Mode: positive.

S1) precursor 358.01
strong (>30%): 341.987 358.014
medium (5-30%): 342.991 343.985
Likely inorganic or metal-containing ion. RT 412 s.

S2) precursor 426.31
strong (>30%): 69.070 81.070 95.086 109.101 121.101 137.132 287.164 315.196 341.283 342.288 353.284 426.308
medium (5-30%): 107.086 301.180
Small ions: 137.132 C10H17+, 109.101 C8H13+, 107.086 C8H11+, 95.086 C7H11+, 81.070 C6H9+, 69.070 C5H9+. RT 410 s.

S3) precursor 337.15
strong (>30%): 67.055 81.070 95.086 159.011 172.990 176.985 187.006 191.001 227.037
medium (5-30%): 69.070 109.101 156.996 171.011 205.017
Small ions: 109.101 C8H13+, 95.086 C7H11+, 81.070 C6H9+, 69.070 C5H9+, 67.055 C5H7+. RT 415 s.

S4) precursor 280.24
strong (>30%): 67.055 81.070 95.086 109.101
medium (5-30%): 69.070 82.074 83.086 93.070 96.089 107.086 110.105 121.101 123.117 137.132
Small ions: 137.132 C10H17+, 109.101 C8H13+, 107.086 C8H11+, 95.086 C7H11+, 93.070 C7H9+, 83.086 C6H11+, 81.070 C6H9+, 69.070 C5H9+, 67.055 C5H7+. RT 414 s.

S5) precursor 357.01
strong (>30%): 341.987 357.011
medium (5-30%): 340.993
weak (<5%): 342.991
Unknown. RT 411 s.

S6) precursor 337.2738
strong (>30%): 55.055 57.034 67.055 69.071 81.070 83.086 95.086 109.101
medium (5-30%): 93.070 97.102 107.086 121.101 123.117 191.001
Small ions: 109.101 C8H13+, 107.086 C8H11+, 97.102 C7H13+, 95.086 C7H11+, 93.070 C7H9+, 83.086 C6H11+, 81.070 C6H9+, 69.071 C5H9+, 67.055 C5H7+. RT 413 s.

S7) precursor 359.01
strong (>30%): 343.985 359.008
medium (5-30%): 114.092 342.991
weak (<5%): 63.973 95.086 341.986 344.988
Likely inorganic or metal-containing ion. RT 413 s.

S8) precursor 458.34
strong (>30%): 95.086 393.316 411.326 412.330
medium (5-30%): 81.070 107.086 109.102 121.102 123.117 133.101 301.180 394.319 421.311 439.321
Small ions: 109.102 C8H13+, 107.086 C8H11+, 95.086 C7H11+, 81.070 C6H9+. RT 412 s.

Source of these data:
Source: Euphorbiaceae
Instrument: Q-Exactive Plus
Preparation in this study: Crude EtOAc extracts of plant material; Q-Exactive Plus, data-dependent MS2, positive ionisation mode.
Material: plant crude extract
Extract: ethyl acetate
Setting: New Caledonia
Method: Q-Exactive Plus, ddMS2, positive mode
Study: New Caledonian Euphorbiaceae part1
Repository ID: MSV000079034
